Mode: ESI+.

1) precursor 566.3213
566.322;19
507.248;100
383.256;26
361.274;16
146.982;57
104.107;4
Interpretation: Probably LPC 20:4, C28H50NO7P, as [M+Na]+. RT = 396 s.
Peak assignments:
104.107: C5H14NO+
146.982: C2H5NaO4P+
361.274: C23H37O3+
507.248: C25H41NaO7P+
566.322: precursor

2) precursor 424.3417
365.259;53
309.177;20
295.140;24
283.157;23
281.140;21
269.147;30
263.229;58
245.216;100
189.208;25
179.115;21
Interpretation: Ion formula probably C25H46NO4+. A better scan would help confirm this. RT = 398 s

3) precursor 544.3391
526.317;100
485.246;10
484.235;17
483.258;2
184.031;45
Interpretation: Ion formula probably C28H51NO7P+. A better scan would help confirm this. Some main peaks are unassigned, so the spectrum may be mixed. RT = 404 s

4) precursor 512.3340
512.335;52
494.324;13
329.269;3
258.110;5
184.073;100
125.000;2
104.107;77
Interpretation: Tentatively the lipid LPC 16:0;O (C24H50NO8P, [M+H]+). RT = 405 s.
Peak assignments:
104.107: C5H14NO+
184.073: C5H15NO4P+
258.110: C8H21NO6P+
494.324: C24H49NO7P+
512.335: precursor

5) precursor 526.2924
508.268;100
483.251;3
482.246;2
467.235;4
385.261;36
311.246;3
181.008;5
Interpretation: Ion formula probably C27H45NO7P+. A better scan would help confirm this. RT = 408 s

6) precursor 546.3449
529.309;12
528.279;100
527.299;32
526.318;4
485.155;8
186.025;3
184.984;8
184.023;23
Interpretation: Composition C28H51NO7P+; not identified further. What was isolated is the M+2 isotope of that ion. RT = 410 s

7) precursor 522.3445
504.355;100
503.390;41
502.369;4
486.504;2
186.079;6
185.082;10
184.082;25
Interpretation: Ion formula probably C26H51NO7P+. What was isolated is the M+2 isotope of that ion. RT = 413 s

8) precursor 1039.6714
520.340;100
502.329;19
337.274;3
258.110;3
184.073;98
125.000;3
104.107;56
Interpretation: Ion formula probably C52H101N2O14P2+. Class: Glycerophospholipids. RT = 415 s.
Peak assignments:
104.107: C5H14NO+
184.073: C5H15NO4P+

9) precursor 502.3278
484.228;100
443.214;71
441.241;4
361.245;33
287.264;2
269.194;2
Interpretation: Ion formula probably C26H49NO6P+. A better scan would help confirm this. RT = 418 s

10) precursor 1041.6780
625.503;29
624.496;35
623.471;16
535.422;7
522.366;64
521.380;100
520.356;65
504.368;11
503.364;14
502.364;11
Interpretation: Ion formula probably C52H101N2O14P2+. What was isolated is the M+2 isotope of that ion. RT = 418 s

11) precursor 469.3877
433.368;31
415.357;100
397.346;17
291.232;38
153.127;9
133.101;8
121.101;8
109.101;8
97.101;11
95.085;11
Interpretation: C28H53O5+; most likely C28H52O5 as [M+H]+. No structure assigned. RT = 421 s.
Peak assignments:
95.085: C7H11+
97.101: C7H13+
109.101: C8H13+
121.101: C9H13+
133.101: C10H13+
153.127: C10H17O+
397.346: C28H45O+
415.357: C28H47O2+
433.368: C28H49O3+

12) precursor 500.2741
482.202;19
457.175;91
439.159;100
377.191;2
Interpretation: Composition C23H44NNaO7P+; not identified further. A better scan would help confirm this. Some main peaks are unassigned, so the spectrum may be mixed. RT = 427 s

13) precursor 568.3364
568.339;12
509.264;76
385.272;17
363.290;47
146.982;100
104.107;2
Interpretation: Probably LPC 20:3, C28H52NO7P, as [M+Na]+. RT = 427 s.
Peak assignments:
146.982: C2H5NaO4P+
363.290: C23H39O3+
509.264: C25H43NaO7P+
568.339: precursor

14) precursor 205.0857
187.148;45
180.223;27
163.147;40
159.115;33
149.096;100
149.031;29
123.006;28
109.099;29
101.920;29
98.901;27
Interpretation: Ion formula probably C12H13O3+. RT = 427 s

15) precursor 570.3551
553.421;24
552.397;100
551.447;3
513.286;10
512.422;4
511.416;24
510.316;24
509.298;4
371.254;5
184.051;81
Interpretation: Ion formula probably C30H53NO7P+. A better scan would help confirm this. Some main peaks are unassigned, so the spectrum may be mixed. RT = 432 s

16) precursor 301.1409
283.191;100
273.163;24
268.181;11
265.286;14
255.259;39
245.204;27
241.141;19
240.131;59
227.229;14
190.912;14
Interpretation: Composition C16H22NaO4+; not identified further. This ion alone may not settle the call. Some main peaks are unassigned, so the spectrum may be mixed. RT = 433 s

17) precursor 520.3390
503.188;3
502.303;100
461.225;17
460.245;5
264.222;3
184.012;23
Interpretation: Composition C26H51NO7P+; not identified further. Class: Glycerophospholipids. A better scan would help confirm this. RT = 435 s.
Peak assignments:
502.303: C26H47O7P+•

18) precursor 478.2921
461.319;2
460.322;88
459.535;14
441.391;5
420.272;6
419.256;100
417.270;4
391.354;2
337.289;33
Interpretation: C23H45NO7P+; most likely C23H44NO7P as [M+H]+. No structure assigned. Class: Glycerophospholipids. A better scan would help confirm this. RT = 436 s.
Peak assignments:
419.256: C21H40O6P+

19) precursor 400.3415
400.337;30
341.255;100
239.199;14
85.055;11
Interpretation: Composition C23H46NO4+; not identified further. RT = 437 s

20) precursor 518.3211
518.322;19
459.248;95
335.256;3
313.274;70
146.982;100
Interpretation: Tentatively the lipid LPC 16:0 (C24H50NO7P, [M+Na]+). RT = 439 s.
Peak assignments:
146.982: C2H5NaO4P+
313.274: C19H37O3+
459.248: C21H41NaO7P+
518.322: precursor

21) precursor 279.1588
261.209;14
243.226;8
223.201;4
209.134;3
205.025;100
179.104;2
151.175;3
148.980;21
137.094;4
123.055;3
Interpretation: Composition C16H23O4+; not identified further. A better scan would help confirm this. Some main peaks are unassigned, so the spectrum may be mixed. RT = 440 s

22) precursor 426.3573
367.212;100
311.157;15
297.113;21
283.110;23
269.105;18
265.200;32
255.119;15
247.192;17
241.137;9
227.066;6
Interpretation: Ion formula probably C25H48NO4+. A better scan would help confirm this. Some main peaks are unassigned, so the spectrum may be mixed. RT = 453 s

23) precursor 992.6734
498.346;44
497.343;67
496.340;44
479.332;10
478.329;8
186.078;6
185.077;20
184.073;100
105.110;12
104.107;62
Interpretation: Composition C48H101N2O14P2+; not identified further. What was isolated is the M+1 isotope of that ion. RT = 457 s

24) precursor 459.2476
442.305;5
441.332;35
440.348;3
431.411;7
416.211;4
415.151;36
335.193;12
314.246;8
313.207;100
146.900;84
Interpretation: Ion formula probably C21H41NaO7P+. A better scan would help confirm this. RT = 463 s

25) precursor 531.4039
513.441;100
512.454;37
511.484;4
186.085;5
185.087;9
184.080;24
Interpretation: Ion formula probably C33H55O5+. A better scan would help confirm this. Some main peaks are unassigned, so the spectrum may be mixed. RT = 468 s

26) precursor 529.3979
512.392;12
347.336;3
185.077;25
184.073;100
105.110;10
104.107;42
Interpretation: Low-mass fragments fit 104.107 C5H14NO+. Often a marker: 104.107 (choline); isomers are possible. Candidate ion formulas, none certain: C25H58N2O7P+ (85% of fragment height). RT = 469 s

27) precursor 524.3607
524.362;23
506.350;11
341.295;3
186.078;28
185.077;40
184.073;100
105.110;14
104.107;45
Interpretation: Composition C26H53NO7P+; not identified further. Class: Glycerophospholipids. What was isolated is the M+2 isotope of that ion. RT = 473 s

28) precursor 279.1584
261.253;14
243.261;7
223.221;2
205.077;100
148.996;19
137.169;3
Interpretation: Composition C16H23O4+; not identified further. A better scan would help confirm this. Some main peaks are unassigned, so the spectrum may be mixed. RT = 475 s

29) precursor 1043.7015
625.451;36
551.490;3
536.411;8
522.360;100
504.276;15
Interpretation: Composition C52H105N2O14P2+; not identified further. A better scan would help confirm this. Some main peaks are unassigned, so the spectrum may be mixed. RT = 476 s

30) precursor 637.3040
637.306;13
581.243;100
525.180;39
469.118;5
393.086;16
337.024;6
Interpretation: Ion formula probably C33H51O8P2+. This ion alone may not settle the call. RT = 478 s.
Peak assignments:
337.024: C11H15O8P2+
393.086: C15H23O8P2+
469.118: C21H27O8P2+
525.180: C25H35O8P2+
581.243: C29H43O8P2+
637.306: precursor

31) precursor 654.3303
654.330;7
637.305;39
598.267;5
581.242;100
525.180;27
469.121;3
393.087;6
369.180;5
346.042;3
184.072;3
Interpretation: Ion formula probably C33H54NO8P2+. RT = 479 s.
Peak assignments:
393.087: C15H23O8P2+
525.180: C25H35O8P2+
581.242: C29H43O8P2+
598.267: C29H46NO8P2+
637.305: C33H51O8P2+
654.330: precursor
Ranked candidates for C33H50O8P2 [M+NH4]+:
CC(C)(C)c1ccc(OP2(=O)OCC3(CO2)COP(=O)(Oc2ccc(C(C)(C)C)cc2C(C)(C)C)OC3)c(C(C)(C)C)c1 (33%)
not listed (67%)

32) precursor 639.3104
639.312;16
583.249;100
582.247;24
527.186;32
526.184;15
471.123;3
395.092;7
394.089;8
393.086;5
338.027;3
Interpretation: Neutral losses: C4H8 to 583.249. Candidate ion formulas, none certain: C31H47N2O12+ (68% of fragment height). RT = 479 s

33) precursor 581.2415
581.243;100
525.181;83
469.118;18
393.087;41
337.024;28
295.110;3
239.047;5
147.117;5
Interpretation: Neutral losses: C4H8 to 525.181. Low-mass fragments fit 147.117 C11H15+. RT = 482 s

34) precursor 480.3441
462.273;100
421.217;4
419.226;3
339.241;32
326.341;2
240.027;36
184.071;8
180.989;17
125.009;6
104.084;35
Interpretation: Ion formula probably C24H51NO6P+. A better scan would help confirm this. RT = 491 s

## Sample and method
Species: Homo sapiens
MS platform: LTQ Velos ETD
Study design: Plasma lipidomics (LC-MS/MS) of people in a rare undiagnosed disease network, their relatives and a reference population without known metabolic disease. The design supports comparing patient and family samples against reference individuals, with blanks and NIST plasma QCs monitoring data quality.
This injection: clinical group: undiagnosed disease network participant (proband or relative); material: blood plasma; method: LC-MS/MS lipidomics positive mode
Study: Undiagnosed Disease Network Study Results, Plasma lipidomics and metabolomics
